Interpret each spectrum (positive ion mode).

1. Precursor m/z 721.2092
mz[127.0879]=149
mz[157.0925]=84
mz[182.0280]=185
mz[196.0354]=323
mz[198.1214]=87 <C7H17N3NaO2+>
mz[213.0616]=120
mz[244.1226]=181 <C9H18N5OS+>
mz[300.1237]=89
mz[372.0991]=999
mz[373.0987]=158
What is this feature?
Best ion formula, uncertain: C32H38N6NaO8S2+. Another ion of the same compound would help confirm this. Estimated probability 0.82. RT 3.1 min.

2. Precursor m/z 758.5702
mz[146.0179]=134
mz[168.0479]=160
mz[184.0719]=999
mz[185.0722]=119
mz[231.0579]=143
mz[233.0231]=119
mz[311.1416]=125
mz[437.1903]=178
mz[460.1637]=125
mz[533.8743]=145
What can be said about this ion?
Likely formula C42H80NO8P ([M+H]+, ion C42H81NO8P+). RT 6.4 min.

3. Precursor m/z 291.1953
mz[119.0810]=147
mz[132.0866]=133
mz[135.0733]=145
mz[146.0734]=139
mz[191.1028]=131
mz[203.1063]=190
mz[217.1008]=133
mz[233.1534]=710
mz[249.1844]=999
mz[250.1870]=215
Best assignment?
Best ion formula, uncertain: C18H27O3+. RT 6.6 min.

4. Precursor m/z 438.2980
mz[97.1023]=95
mz[98.0881]=95
mz[102.0894]=95
mz[155.0078]=108
mz[180.0603]=95
mz[266.2822]=999 <C18H36N+>
mz[267.2836]=263
mz[284.2976]=148
mz[302.9629]=93
mz[353.2426]=102 <C17H38O5P+ (C4H7NO lost)>
Identity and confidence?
Best ion formula, uncertain: C21H45NO6P+. Estimated probability 0.90. RT 6.9 min.

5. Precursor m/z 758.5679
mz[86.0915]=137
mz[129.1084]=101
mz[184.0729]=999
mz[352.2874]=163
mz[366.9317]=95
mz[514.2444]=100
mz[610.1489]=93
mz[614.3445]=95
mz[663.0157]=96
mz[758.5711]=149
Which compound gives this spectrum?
Likely formula C42H80NO8P ([M+H]+, ion C42H81NO8P+). Estimated probability 0.74. RT 7.0 min.

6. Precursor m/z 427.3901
mz[179.0751]=139
mz[186.1207]=98
mz[209.1929]=101
mz[242.2193]=96
mz[309.2768]=232 <C20H37O2+>
mz[310.2816]=203
mz[324.1692]=100
mz[324.2228]=101
mz[324.3258]=999 <C21H42NO+>
mz[325.3266]=365
Annotation?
Composition C25H51N2O3+; not identified further. A better scan would help confirm this. Estimated probability 0.91. RT 7.4 min.
Ranked candidates for C25H50N2O3 [M+H]+: carboxymethyl-dimethyl-[3-(octadecanoylamino)propyl]azanium, CCCCCCCCCCCCCCCCCC(=O)NCCC[N+](C)(C)CC(=O)[O-], p=35% | CC(C)CCCCCCCCCCCCCCC(=O)NCCC[N+](C)(C)CC(=O)[O-], p=8% | none of these, p=57%

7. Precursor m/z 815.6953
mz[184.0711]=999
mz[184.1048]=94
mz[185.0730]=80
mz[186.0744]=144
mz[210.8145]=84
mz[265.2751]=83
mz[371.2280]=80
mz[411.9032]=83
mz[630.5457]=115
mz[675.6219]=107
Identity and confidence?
Best ion formula, uncertain: C47H96N2O6P+. Much of the strong signal is not assigned to this ion. RT 7.7 min.

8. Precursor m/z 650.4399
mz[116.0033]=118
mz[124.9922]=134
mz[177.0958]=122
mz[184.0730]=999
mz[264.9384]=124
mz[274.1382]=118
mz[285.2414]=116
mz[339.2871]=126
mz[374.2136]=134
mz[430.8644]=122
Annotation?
Best ion formula, uncertain: C33H65NO9P+. A better scan would help confirm this. RT 7.8 min.

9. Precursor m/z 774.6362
mz[98.9822]=101
mz[134.9395]=94
mz[164.0064]=87
mz[181.9488]=93
mz[184.0723]=999
mz[185.0785]=89
mz[535.2081]=87
mz[605.5508]=184 <C39H73O4+>
mz[661.6078]=115
mz[760.4816]=91
What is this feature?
Likely formula C44H88NO7P ([M+H]+, ion C44H89NO7P+). Estimated probability 0.83. RT 7.9 min.

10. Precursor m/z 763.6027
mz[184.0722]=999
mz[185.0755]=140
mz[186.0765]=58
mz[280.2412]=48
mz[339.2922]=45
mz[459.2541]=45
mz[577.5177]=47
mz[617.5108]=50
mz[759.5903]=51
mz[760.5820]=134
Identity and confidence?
Tentatively the lipid PC 33:1 (C41H80NO8P, [M+NH4]+). Estimated probability 0.57. RT 8.2 min.

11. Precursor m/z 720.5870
mz[81.0652]=111
mz[150.8718]=119
mz[184.0733]=999
mz[283.2779]=116
mz[308.2946]=127 <C20H38NO+>
mz[340.2904]=117
mz[361.2725]=122 <C23H37O3+>
mz[417.1367]=125
mz[716.5673]=109
mz[720.5860]=145 <precursor>
Identity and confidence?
Tentatively the lipid PC O-32:0 (C40H83NO7P, [M]+). Estimated probability 0.57. RT 8.3 min.

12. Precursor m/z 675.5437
mz[171.1001]=96
mz[184.0729]=999
mz[184.1051]=126
mz[264.2626]=128
mz[279.2801]=99 <C18H35N2+>
mz[348.1764]=111
mz[360.3396]=101
mz[375.2565]=97
mz[495.3570]=99 <C24H52N2O6P+>
mz[500.3735]=104
Identity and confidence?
Likely formula C37H75N2O6P ([M+H]+, ion C37H76N2O6P+). Estimated probability 0.74. RT 8.4 min.

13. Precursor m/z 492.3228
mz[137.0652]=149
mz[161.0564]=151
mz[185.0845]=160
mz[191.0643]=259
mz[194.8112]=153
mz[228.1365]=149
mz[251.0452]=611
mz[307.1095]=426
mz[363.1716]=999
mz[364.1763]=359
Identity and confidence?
Best ion formula, uncertain: C28H47NO4P+. Another ion of the same compound would help confirm this. RT 8.4 min.

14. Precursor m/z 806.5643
mz[184.0729]=999
mz[185.0767]=190
mz[211.0483]=205 <C9H9NO5+•>
mz[256.1661]=249 <C10H27NO4P+>
mz[477.2446]=196
mz[602.5128]=188 <C38H68NO4+>
mz[622.4910]=308
mz[624.4929]=196
mz[680.4342]=190
mz[804.5404]=214
Annotation?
Best ion formula, uncertain: C46H81NO8P+. Estimated probability 0.57. RT 8.5 min.

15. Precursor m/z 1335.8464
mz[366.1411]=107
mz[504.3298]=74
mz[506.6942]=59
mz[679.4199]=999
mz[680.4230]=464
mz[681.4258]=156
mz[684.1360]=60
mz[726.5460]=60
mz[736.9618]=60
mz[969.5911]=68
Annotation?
Best ion formula, uncertain: C78H120NaO16+. Another ion of the same compound would help confirm this. Much of the strong signal is not assigned to this ion. RT 8.5 min.

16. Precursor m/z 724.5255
mz[184.0725]=999
mz[279.2684]=144 <C19H35O+>
mz[339.2873]=190 <C21H39O3+>
mz[361.2733]=169 <C23H37O3+>
mz[363.2937]=210 <C26H37N+•>
mz[364.2573]=266
mz[542.4861]=172
mz[583.5374]=133
mz[685.4322]=212
mz[686.4375]=172
What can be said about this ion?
Best ion formula, uncertain: C41H75NO7P+. RT 9.1 min.

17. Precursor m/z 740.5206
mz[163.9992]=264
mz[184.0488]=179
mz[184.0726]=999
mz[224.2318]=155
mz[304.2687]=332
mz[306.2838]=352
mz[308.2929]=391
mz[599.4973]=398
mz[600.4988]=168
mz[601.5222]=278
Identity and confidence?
Best ion formula, uncertain: C41H75NO8P+. RT 9.1 min.

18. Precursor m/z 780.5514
mz[115.1252]=49
mz[146.9807]=107
mz[147.0048]=67 <CH8O6P+>
mz[184.0732]=999
mz[185.0748]=83
mz[389.3061]=63 <C25H41O3+>
mz[599.5027]=83 <C39H67O4+>
mz[605.5560]=96
mz[606.5497]=55
mz[780.5536]=174 <precursor>
Which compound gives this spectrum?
Likely the lipid PC 36:5 (C44H78NO8P, [M+H]+). Estimated probability 0.74. RT 9.2 min.

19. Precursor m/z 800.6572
mz[184.0723]=999
mz[195.0038]=203
mz[339.2843]=138
mz[461.2571]=111
mz[617.4973]=101
mz[643.5357]=110
mz[661.6110]=230 <C43H81O4+>
mz[738.5627]=112
mz[798.6194]=123
mz[800.6490]=98 <precursor>
Annotation?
Tentatively the lipid PC O-38:2 (C46H90NO7P, [M+H]+). Estimated probability 0.54. RT 9.2 min.

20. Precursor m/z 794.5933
mz[184.0728]=999
mz[185.0830]=146 <C12H11NO+•>
mz[267.2696]=172
mz[339.2889]=165 <C21H39O3+>
mz[341.3062]=142 <C21H41O3+>
mz[605.5484]=355 <C39H73O4+>
mz[606.5504]=163
mz[607.5343]=108 <C41H69NO2+•>
mz[607.5688]=107 <C39H75O4+>
mz[655.5569]=133
What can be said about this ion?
Best ion formula, uncertain: C42H85NO10P+. Estimated probability 0.74. RT 9.5 min.

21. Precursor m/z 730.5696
mz[121.1047]=60
mz[184.0722]=999
mz[253.0732]=61
mz[339.2895]=335 <C21H39O3+>
mz[340.2806]=78
mz[392.2839]=114
mz[546.5337]=61
mz[617.5051]=80 <C39H70O3P+>
mz[668.4992]=60 <C38H71NO6P+ (C3H10O lost)>
mz[727.5750]=69
Best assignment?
Best ion formula, uncertain: C41H81NO7P+. RT 9.5 min.

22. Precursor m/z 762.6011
mz[101.0712]=63
mz[140.0649]=49
mz[184.0722]=999
mz[185.0770]=80
mz[186.0790]=67
mz[643.5267]=64 <C41H71O5+>
mz[758.5760]=54
mz[759.5521]=54
mz[760.5792]=57
mz[762.6009]=101 <precursor>
Which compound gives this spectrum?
Likely formula C42H84NO8P ([M+H]+, ion C42H85NO8P+). Class: Glycerophospholipids. Estimated probability 0.86. RT 9.6 min.

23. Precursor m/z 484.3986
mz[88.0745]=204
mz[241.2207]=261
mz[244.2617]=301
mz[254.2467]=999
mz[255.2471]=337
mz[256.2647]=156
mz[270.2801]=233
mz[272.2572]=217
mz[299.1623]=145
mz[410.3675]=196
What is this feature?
Best ion formula, uncertain: C28H54NO5+. RT 9.8 min.

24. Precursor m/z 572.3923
mz[202.1210]=208 <C11H17NNaO+>
mz[248.1270]=420 <C14H18NO3+>
mz[249.1288]=86
mz[266.1386]=437 <C14H20NO4+>
mz[288.1202]=111 <C14H19NNaO4+>
mz[400.2461]=139 <C22H35NNaO4+>
mz[460.2699]=350
mz[512.3710]=264 <C30H51NNaO4+ (C2H4O2 lost)>
mz[513.3740]=185
mz[572.3926]=999 <precursor>
What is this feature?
Best ion formula, uncertain: C32H55NNaO6+. Estimated probability 0.51. RT 9.9 min.

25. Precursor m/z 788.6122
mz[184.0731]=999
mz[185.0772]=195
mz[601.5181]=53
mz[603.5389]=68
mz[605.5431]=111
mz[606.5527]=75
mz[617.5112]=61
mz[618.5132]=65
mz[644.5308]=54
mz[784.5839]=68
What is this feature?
Likely formula C44H86NO8P ([M+H]+, ion C44H87NO8P+). Class: Glycerophospholipids. Estimated probability 0.81. RT 9.9 min.

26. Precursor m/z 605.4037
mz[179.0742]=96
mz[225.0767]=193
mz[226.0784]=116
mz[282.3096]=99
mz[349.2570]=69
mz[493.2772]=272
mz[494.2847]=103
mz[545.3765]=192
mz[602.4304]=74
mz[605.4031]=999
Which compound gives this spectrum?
Best ion formula, uncertain: C33H58NaO8+. Another ion of the same compound would help confirm this. RT 10.3 min.

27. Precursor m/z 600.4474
mz[151.0742]=51 <C9H11O2+>
mz[161.0573]=66
mz[179.0685]=111
mz[189.0536]=56 <C11H9O3+>
mz[197.0790]=67
mz[207.0657]=170 <C11H11O4+>
mz[225.0749]=999 <C11H13O5+>
mz[226.0777]=87
mz[281.1360]=88
mz[493.2746]=66
Best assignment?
Likely formula C33H58O8 ([M+NH4]+, ion C33H62NO8+). Class: Carboxylic acids and derivatives. Estimated probability 0.79. RT 10.3 min.

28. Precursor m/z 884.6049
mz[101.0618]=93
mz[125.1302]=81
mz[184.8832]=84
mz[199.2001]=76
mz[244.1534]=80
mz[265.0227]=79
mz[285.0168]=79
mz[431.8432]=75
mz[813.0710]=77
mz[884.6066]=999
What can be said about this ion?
Composition C46H87NNaO13+; not identified further. Another ion of the same compound would help confirm this. RT 10.4 min.

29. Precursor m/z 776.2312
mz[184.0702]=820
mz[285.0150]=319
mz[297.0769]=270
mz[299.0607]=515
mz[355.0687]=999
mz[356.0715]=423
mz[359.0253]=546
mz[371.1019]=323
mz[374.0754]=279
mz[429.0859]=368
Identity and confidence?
Likely siloxane background ion. A better scan would help confirm this. Estimated probability 0.93. RT 10.7 min.

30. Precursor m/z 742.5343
mz[223.0951]=226 <C12H15O4+>
mz[251.0905]=999 <C13H15O5+>
mz[252.0959]=221
mz[269.0990]=380
mz[306.2797]=332 <C20H36NO+>
mz[308.1494]=234 <C16H22NO5+>
mz[308.2920]=178
mz[381.2224]=228 <C28H29O+>
mz[615.4993]=186 <C39H67O5+>
mz[617.5041]=188 <C39H70O3P+>
What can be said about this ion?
Best ion formula, uncertain: C41H77NO8P+. RT 11.2 min.

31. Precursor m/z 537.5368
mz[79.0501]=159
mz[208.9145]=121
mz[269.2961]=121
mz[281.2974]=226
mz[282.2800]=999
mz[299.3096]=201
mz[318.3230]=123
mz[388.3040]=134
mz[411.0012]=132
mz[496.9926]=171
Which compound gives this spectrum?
Composition C34H69N2O2+; not identified further. A better scan would help confirm this. RT 11.3 min.

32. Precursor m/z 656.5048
mz[111.1185]=77
mz[151.0764]=140
mz[152.0091]=95
mz[177.0905]=78 <C11H13O2+>
mz[179.0668]=202
mz[207.0660]=145 <C11H11O4+>
mz[225.0755]=999 <C11H13O5+>
mz[244.1035]=86 <C7H18NO8+>
mz[245.1450]=77
mz[310.2098]=81
Best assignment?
Best ion formula, uncertain: C37H70NO8+. A better scan would help confirm this. Estimated probability 0.70. RT 11.3 min.

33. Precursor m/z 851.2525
mz[152.0467]=193 <C8H8O3+•>
mz[223.0667]=360
mz[299.0659]=207 <C18H12NaO3+>
mz[355.0708]=999
mz[356.0680]=339 <C22H12O5+•>
mz[359.0296]=367
mz[371.0986]=367 <C16H19O10+>
mz[372.1077]=190
mz[373.1075]=209 <C23H17O5+>
mz[429.0823]=328
Annotation?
Best ion formula, uncertain: C44H44NaO16+. Estimated probability 0.57. RT 11.4 min.

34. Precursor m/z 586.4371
mz[342.2115]=111
mz[362.1879]=141 <C22H24N3O2+>
mz[363.1966]=130
mz[418.2482]=395 <C26H32N3O2+>
mz[474.3128]=999 <C30H40N3O2+>
mz[474.3709]=159 <C33H48NO+>
mz[475.3155]=326
mz[530.3749]=409 <C34H48N3O2+ (C4H8 lost)>
mz[531.3757]=231
mz[586.4433]=227
Which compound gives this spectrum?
Best ion formula, uncertain: C38H56N3O2+. Estimated probability 0.52. RT 11.8 min.

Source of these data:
Mass spectrometer: maXis
Sample metadata: run type: blank; method: maXis
Project: Rapid Response non-CF1
Keywords: sputum
